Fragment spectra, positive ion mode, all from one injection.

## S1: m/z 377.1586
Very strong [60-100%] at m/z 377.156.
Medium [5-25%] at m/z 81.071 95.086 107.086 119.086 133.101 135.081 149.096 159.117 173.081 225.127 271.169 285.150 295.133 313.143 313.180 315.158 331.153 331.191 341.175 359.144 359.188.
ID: Precursor loses CH2O2 to 331.153, CH2O2 + H2O to 313.143. Low-mass fragments fit 159.117 C12H15+, 149.096 C10H13O+, 135.081 C9H11O+, 133.101 C10H13+, 119.086 C9H11+, 107.086 C8H11+, 95.086 C7H11+. Observed at 359 s.

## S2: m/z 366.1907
Very strong [60-100%] at m/z 331.154 [C19H23O5+ loss of H2O + NH3] 349.164.
Strong [25-60%] at m/z 285.149 [C18H21O3+ loss of CH7NO3] 303.160 [C18H23O4+ loss of CH5NO2] 313.143 [C19H21O4+ loss of 2 H2O + NH3] 366.193 [C19H28NO6+ (precursor)].
Medium [5-25%] at m/z 107.086 [C8H11+] 157.101 [C12H13+] 171.117 [C13H15+] 173.096 [C12H13O+] 183.117 [C14H15+] 239.143 [C17H19O+] 241.159 [C17H21O+] 243.139 [C16H19O2+] 257.153 [C17H21O2+] 267.138 [C18H19O2+ loss of CH9NO4] 271.133 [C17H19O3+ loss of C2H9NO3] 285.184 313.180 331.190 343.112 348.184.
ID: Likely formula C19H24O6 ([M+NH4]+, ion C19H28NO6+). Observed at 371 s.

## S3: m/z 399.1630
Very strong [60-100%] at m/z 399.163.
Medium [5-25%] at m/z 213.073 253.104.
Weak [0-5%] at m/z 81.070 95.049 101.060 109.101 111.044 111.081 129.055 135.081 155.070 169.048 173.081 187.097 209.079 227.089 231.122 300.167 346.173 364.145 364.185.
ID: Low-mass fragments fit 155.070 C8H11O3+, 135.081 C9H11O+, 129.055 C6H9O3+, 111.081 C7H11O+, 111.044 C6H7O2+, 109.101 C8H13+, 101.060 C5H9O2+, 95.049 C6H7O+, 81.070 C6H9+. Observed at 369 s.

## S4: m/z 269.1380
Very strong [60-100%] at m/z 251.128 [C14H19O4+ loss of H2O] 269.138 [C14H21O5+ (precursor)].
Strong [25-60%] at m/z 167.070 [C9H11O3+] 205.122 [C13H17O2+ loss of CH2O2 + H2O] 223.133 [C13H19O3+ loss of CH2O2].
Medium [5-25%] at m/z 81.071 [C6H9+] 93.070 [C7H9+] 95.086 [C7H11+] 97.065 [C6H9O+] 109.065 [C7H9O+] 111.081 [C7H11O+] 121.101 [C9H13+] 127.075 [C7H11O2+] 135.117 [C10H15+] 139.075 [C8H11O2+] 149.060 [C9H9O2+] 151.039 [C8H7O3+] 159.117 [C12H15+] 181.086 [C10H13O3+ loss of C4H8O2] 197.081 [C10H13O4+ loss of C4H8O] 207.138 [C13H19O2+ loss of CH2O3] 233.117 [C14H17O3+ loss of 2 H2O].
ID: Likely formula C14H20O5 ([M+H]+, ion C14H21O5+). Observed at 365 s.

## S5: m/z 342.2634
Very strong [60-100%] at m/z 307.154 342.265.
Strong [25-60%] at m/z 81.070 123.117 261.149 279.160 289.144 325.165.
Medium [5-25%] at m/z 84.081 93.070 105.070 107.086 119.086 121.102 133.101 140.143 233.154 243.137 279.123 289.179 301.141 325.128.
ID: Best ion formula, uncertain: C19H36NO4+. Observed at 366 s.

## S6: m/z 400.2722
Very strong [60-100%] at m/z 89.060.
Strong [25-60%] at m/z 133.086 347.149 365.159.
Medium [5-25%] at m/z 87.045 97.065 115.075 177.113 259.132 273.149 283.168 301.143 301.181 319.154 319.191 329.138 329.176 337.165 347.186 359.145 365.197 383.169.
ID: Low-mass fragments fit 133.086 C6H13O3+, 115.075 C6H11O2+, 97.065 C6H9O+, 89.060 C4H9O2+, 87.045 C4H7O2+. Observed at 356 s.

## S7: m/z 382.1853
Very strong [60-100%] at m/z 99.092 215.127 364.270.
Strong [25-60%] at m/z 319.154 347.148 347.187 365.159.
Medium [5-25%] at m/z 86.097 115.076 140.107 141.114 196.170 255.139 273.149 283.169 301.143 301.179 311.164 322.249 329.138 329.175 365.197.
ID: Ion formula C19H28NO7+; adduct and structure open. Observed at 374 s.

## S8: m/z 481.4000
Very strong [60-100%] at m/z 481.400 [C28H53N2O4+ (precursor)].
Strong [25-60%] at m/z 140.143 [C9H18N+ (piece *C1CC(C)(C)NC(C)(C)C1)].
Medium [5-25%] at m/z 81.070 [C6H9+] 84.081 [C5H10N+ tetrahydropyridinium (piperidine type)] 123.117 [C9H15+] 342.264 [C19H36NO4+ (piece *OC(=O)CCCCCCCCC(=O)OC1CC(C)(C)NC(C)(C)C1)].
Weak [0-5%] at m/z 95.050 95.086 [C7H11+] 149.096 151.075 161.096 [C11H13O+] 171.117 463.186.
ID: [M+H]+ of C28H52N2O4, probably Bis(2,2,6,6-tetramethyl-4-piperidyl)sebacate, CC1(C)CC(OC(=O)CCCCCCCCC(=O)OC2CC(C)(C)NC(C)(C)C2)CC(C)(C)N1. Class: Fatty Acyls. Observed at 373 s.
Chance of each structure for C28H52N2O4 [M+H]+: Bis(2,2,6,6-tetramethyl-4-piperidyl)sebacate, CC1(C)CC(OC(=O)CCCCCCCCC(=O)OC2CC(C)(C)NC(C)(C)C2)CC(C)(C)N1, p=0.77; other, p=0.23

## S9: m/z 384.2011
Very strong [60-100%] at m/z 117.091 [C6H13O2+].
Strong [25-60%] at m/z 175.133 [C9H19O3+] 349.165 [C19H25O6+ loss of H2O + NH3] 367.269.
Medium [5-25%] at m/z 115.076 [C6H11O2+] 233.174 243.138 [C16H19O2+] 251.185 257.154 [C17H21O2+] 285.149 [C18H21O3+ loss of CH9NO4] 303.160 [C18H23O4+ loss of CH7NO3] 313.144 [C19H21O4+ loss of H9NO3] 321.133 [C17H21O6+ loss of C2H9NO] 321.170 [C18H25O5+ loss of CH5NO2] 331.154 [C19H23O5+ loss of 2 H2O + NH3] 343.152 349.127 367.138 367.176 [C19H27O7+ loss of NH3].
Weak [0-5%] at m/z 99.081 [C6H11O+] 119.086 [C9H11+] 366.277.
ID: Likely formula C19H26O7 ([M+NH4]+, ion C19H30NO7+). Observed at 366 s.

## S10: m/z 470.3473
Very strong [60-100%] at m/z 215.128 [C11H19O4+] 470.348 [C26H48NO6+ (precursor)].
Medium [5-25%] at m/z 85.065 [C5H9O+] 95.086 [C7H11+] 105.070 [C8H9+] 107.086 [C8H11+] 125.096 [C8H13O+] 182.154 [C11H20NO+] 259.153 303.181 [C15H27O6+] 352.248 417.191 435.202 452.336.
Weak [0-5%] at m/z 81.070 [C6H9+] 89.060 95.050 [C6H7O+] 121.101 [C9H13+] 123.081 [C8H11O+] 429.190 434.326 435.257.
ID: Tentatively CCCCC(O)C(O)C=CC=C(CCCCC1NC(C)CCCC1CC(=O)O)CC(O)CO or a related isomer (C26H47NO6, [M+H]+). Observed at 381 s.
Chance of each structure for C26H47NO6 [M+H]+: CCCCC(O)C(O)C=CC=C(CCCCC1NC(C)CCCC1CC(=O)O)CC(O)CO, p=0.41; other, p=0.59

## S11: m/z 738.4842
Very strong [60-100%] at m/z 89.060 [C4H9O2+].
Strong [25-60%] at m/z 133.086 [C6H13O3+].
Medium [5-25%] at m/z 87.045 [C4H7O2+] 101.060 [C5H9O2+] 131.070 [C6H11O3+] 177.111.
Weak [0-5%] at m/z 103.076 [C5H11O2+] 147.101 184.074.
ID: Likely formula C33H68O16 ([M+NH4]+, ion C33H72NO16+). Class: Organooxygen compounds. Observed at 352 s.
Chance of each structure for C33H68O16 [M+NH4]+: CCCOCCOCCOCCOCCOCCOCCOCCOCCOCCOCCOCCOCCOCCOCCOCCO, p=0.20; other, p=0.80

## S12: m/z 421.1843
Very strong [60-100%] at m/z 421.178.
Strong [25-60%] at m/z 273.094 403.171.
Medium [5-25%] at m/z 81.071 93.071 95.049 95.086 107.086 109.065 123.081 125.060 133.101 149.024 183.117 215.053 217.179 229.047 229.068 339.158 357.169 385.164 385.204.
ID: Precursor loses 2 H2O to 385.164, CH2O2 + H2O to 357.169. Low-mass fragments fit 133.101 C10H13+, 125.060 C7H9O2+, 123.081 C8H11O+, 109.065 C7H9O+, 107.086 C8H11+, 95.086 C7H11+, 95.049 C6H7O+, 93.071 C7H9+. Observed at 365 s.

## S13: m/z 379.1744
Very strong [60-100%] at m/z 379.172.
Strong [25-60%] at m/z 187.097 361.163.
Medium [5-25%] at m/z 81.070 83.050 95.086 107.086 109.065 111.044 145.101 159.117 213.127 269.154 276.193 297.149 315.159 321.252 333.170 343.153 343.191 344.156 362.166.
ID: Precursor loses CH2O2 to 333.170, CH2O2 + H2O to 315.159. Low-mass fragments fit 145.101 C11H13+, 111.044 C6H7O2+, 109.065 C7H9O+, 107.086 C8H11+, 95.086 C7H11+, 83.050 C5H7O+, 81.070 C6H9+. Observed at 383 s.

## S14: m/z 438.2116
Very strong [60-100%] at m/z 357.169 403.172 421.185.
Strong [25-60%] at m/z 111.044 [C6H7O2+] 129.055 [C6H9O3+] 155.070 [C8H11O3+] 173.081 [C8H13O4+] 215.091 [C10H15O5+] 217.106 231.122 297.149 [C19H21O3+] 311.164 [C20H23O3+] 339.159 [C21H23O4+ loss of CH9NO4] 375.181 [C21H27O6+ loss of CH5NO2] 385.161.
Medium [5-25%] at m/z 83.050 [C5H7O+] 329.175 [C20H25O4+] 357.207 361.164 367.153 367.192 385.202.
ID: Likely formula C22H28O8 ([M+NH4]+, ion C22H32NO8+). Observed at 372 s.
Chance of each structure for C22H28O8 [M+NH4]+: Castaneiolide, CCCCCC1CC2=C(C(=O)OC2=O)C(O)C(O)(CCCC)CC2=C1C(=O)OC2=O, p=0.09; CC1CC12C(=O)C1=C(C(=O)C2O)C2(C)CCCC(C)(CC(=O)O)C2C(O)C1OC=O, p=0.06; other, p=0.85

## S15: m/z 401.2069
Very strong [60-100%] at m/z 234.112 [C13H16NO3+] 401.206 [C22H29N2O5+ (precursor)].
Strong [25-60%] at m/z 173.096 [C12H13O+].
Medium [5-25%] at m/z 135.080 [C9H11O+] 147.080 [C10H11O+] 161.096 [C11H13O+].
Weak [0-5%] at m/z 100.040 [C4H6NO2+] 145.065 145.101 [C11H13+] 155.086.
ID: Likely formula C22H28N2O5 ([M+H]+, ion C22H29N2O5+). Observed at 368 s.
Chance of each structure for C22H28N2O5 [M+H]+: CC(Cc1ccc(OCC2CNC(=O)O2)cc1)NCC(O)COc1ccccc1 (in silico), p=0.20; other, p=0.80

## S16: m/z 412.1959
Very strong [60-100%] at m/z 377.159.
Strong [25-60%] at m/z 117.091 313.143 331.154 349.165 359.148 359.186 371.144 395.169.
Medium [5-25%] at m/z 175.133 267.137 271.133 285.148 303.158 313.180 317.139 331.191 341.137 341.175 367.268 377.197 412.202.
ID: Likely formula C20H26O8 ([M+NH4]+, ion C20H30NO8+). Observed at 371 s.

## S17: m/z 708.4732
Very strong [60-100%] at m/z 89.060 [C4H9O2+].
Strong [25-60%] at m/z 133.086 [C6H13O3+].
Medium [5-25%] at m/z 87.045 [C4H7O2+] 101.060 [C5H9O2+] 103.075 [C5H11O2+] 147.102 [C7H15O3+] 177.112 [C8H17O4+] 184.073.
Weak [0-5%] at m/z 131.071 191.129.
ID: Likely formula C32H66O15 ([M+NH4]+, ion C32H70NO15+). Class: Organooxygen compounds. Observed at 366 s.

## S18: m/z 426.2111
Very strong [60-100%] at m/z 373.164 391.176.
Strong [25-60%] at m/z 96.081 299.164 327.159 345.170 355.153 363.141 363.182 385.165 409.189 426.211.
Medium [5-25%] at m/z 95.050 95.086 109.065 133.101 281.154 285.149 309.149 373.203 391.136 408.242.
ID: Precursor loses H2O + NH3 to 391.176. Low-mass fragments fit 133.101 C10H13+, 109.065 C7H9O+, 96.081 C6H10N+, 95.086 C7H11+, 95.050 C6H7O+. Formula candidates: C21H32NO8+ 0.28. Observed at 362 s.

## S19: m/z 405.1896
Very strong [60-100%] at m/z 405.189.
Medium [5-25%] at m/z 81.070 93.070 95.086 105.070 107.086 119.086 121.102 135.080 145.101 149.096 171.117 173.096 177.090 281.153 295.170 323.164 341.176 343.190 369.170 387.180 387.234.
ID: Precursor loses H2O to 387.180, 2 H2O to 369.170, CH2O2 + H2O to 341.176. Low-mass fragments fit 171.117 C13H15+, 149.096 C10H13O+, 145.101 C11H13+, 135.080 C9H11O+, 121.102 C9H13+, 119.086 C9H11+, 107.086 C8H11+, 105.070 C8H9+, 95.086 C7H11+, 93.070 C7H9+, 81.070 C6H9+. Observed at 364 s.

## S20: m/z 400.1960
Very strong [60-100%] at m/z 319.154 [C18H23O5+ loss of CH7NO3] 365.159.
Strong [25-60%] at m/z 89.060 [C4H9O2+] 115.076 [C6H11O2+] 133.086 [C6H13O3+] 204.175 [C14H22N+] 273.148 [C17H21O3+] 301.143 [C18H21O4+ loss of CH9NO4] 329.138 [C19H21O5+ loss of H9NO3] 337.164 347.148 347.186 359.146 383.169.
Medium [5-25%] at m/z 97.065 [C6H9O+] 181.121 245.154 [C16H21O2+] 259.133 [C16H19O3+] 277.143 [C16H21O4+] 301.180 329.175 365.197.
ID: Ion formula C19H30NO8+; adduct and structure open. Observed at 364 s.

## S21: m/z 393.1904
Very strong [60-100%] at m/z 393.190 [C21H29O7+ (precursor)].
Strong [25-60%] at m/z 375.180 [C21H27O6+ loss of H2O].
Medium [5-25%] at m/z 81.070 [C6H9+] 93.070 [C7H9+] 107.086 [C8H11+] 109.065 [C7H9O+] 119.086 [C9H11+] 133.101 [C10H13+] 145.102 [C11H13+] 159.117 [C12H15+] 171.117 [C13H15+] 173.096 [C12H13O+] 241.122 [C16H17O2+] 287.164 297.148 [C19H21O3+ loss of C2H8O4] 311.164 [C20H23O3+ loss of CH6O4] 329.137 329.175 [C20H25O4+ loss of CH2O2 + H2O] 339.159 [C21H23O4+ loss of 3 H2O] 357.170 [C21H25O5+ loss of 2 H2O] 375.137 376.179.
ID: Likely formula C21H28O7 ([M+H]+, ion C21H29O7+). Class: Prenol lipids. Observed at 364 s.
Chance of each structure for C21H28O7 [M+H]+: COC1=C(C)C2CC(=O)OC3C(O)C4C(C)CC(O)C(=O)C4(C)C(C1=O)C23C, p=0.06; Picrasin G, COC1=C(C)C2(O)CC(=O)OC3CC4C(C)CC(O)C(=O)C4(C)C(C1=O)C32C, p=0.06; Nothospondin, COC1=C(C)C2CC(=O)OC3CC4C(C)C(O)C(O)C(=O)C4(C)C(C1=O)C32C, p=0.03; other, p=0.85

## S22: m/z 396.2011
Very strong [60-100%] at m/z 361.164 379.176 [C20H27O7+ loss of NH3].
Strong [25-60%] at m/z 269.154 [C18H21O2+] 315.159 [C19H23O4+ loss of CH7NO3] 333.170 [C19H25O5+ loss of CH5NO2] 343.154 [C20H23O5+ loss of 2 H2O + NH3].
Medium [5-25%] at m/z 95.086 [C7H11+] 109.065 [C7H9O+] 157.102 [C12H13+] 255.138 [C17H19O2+] 271.169 [C18H23O2+] 273.150 [C17H21O3+] 287.164 [C18H23O3+] 297.149 [C19H21O3+ loss of CH9NO4] 301.144 [C18H21O4+ loss of C2H9NO3] 325.144 [C20H21O4+ loss of H9NO3] 333.132 343.191 355.152 361.126 379.137 396.206 [C20H30NO7+ (precursor)].
ID: Likely formula C20H26O7 ([M+NH4]+, ion C20H30NO7+). Observed at 370 s.

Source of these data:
Source given for the study: environmental samples
MS platform: Q Exactive
Preparation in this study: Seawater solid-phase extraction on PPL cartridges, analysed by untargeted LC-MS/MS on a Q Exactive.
Material: coastal sea water DOM
Extract: PPL solid-phase extraction
Dataset: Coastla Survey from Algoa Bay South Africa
